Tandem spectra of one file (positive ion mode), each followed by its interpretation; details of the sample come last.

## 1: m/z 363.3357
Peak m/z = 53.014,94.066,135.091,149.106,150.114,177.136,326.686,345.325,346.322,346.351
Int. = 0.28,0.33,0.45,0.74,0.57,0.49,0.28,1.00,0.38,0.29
Precursor loses H2O to 345.325. Fragments with one fitting formula: 135.091 C8H11N2+, 53.014 C2HN2+. Formula: undetermined. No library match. tR 10.4 min.

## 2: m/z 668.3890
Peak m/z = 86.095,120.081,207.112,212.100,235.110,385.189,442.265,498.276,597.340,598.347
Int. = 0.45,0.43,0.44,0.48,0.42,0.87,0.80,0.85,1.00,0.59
Fragments with one fitting formula: 120.081 C8H10N+. Commonly read as 120.081 (phenylalanine immonium), though other structures fit. Formula: undetermined. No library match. tR 4.9 min.

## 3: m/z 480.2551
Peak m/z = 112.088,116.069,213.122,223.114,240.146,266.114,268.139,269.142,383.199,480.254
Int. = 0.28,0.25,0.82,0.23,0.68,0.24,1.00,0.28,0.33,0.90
Formula: undetermined. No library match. tR 2.6 min.

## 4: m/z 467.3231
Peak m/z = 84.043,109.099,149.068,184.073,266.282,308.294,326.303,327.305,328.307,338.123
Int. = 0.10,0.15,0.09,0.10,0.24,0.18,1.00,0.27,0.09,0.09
annotation = -,-,-,-,C18H36N+,C20H38NO+,C20H40NO2+,-,-,-
Tentative composition C22H48N2O6P+. tR 6.2 min.

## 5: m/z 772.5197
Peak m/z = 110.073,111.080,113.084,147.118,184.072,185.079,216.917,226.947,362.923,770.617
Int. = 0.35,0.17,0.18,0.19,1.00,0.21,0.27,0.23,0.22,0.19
Formula: undetermined. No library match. tR 12.9 min.

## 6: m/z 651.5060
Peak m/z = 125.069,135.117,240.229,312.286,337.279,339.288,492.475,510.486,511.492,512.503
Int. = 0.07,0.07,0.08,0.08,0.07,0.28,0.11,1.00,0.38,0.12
Precursor loses C2H8NO4P to 510.486. Fragments with one fitting formula: 135.117 C10H15+. Formula: undetermined. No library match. tR 8.8 min.

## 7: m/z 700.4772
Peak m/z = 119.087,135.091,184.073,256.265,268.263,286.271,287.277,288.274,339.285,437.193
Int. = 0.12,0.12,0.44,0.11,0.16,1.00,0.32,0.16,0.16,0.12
Fragments with one fitting formula: 135.091 C8H11N2+. Formula: undetermined. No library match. tR 6.3 min.

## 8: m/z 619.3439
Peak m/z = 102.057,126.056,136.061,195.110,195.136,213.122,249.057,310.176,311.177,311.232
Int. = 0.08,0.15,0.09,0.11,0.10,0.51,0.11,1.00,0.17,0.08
The ion at 310.176 would be the monomer if this is a proton-bound dimer. Fragments with one fitting formula: 126.056 C6H8NO2+. Formula: undetermined. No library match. tR 1.1 min.

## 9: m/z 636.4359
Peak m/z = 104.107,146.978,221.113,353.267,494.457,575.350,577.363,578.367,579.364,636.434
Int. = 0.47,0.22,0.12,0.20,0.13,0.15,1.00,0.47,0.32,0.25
Precursor loses C3H9N to 577.363. Fragments with one fitting formula: 104.107 C5H14NO+. Commonly read as 104.107 (choline), though other structures fit. Formula: undetermined. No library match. tR 8.4 min.

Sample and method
Source: Homo sapiens
Instrument: maXis
Study design: Cross-sectional and some longitudinal sputum samples from adult patients were profiled by untargeted LC-MS/MS to relate sputum metabolome to disease severity and microbiome. Samples were extracted with ethyl acetate/methanol and with ethanol.
This injection: method: C18 reversed-phase, positive ESI, maXis qTOF; material: sputum
Data set: Cross Sectional CF Sputum Samples
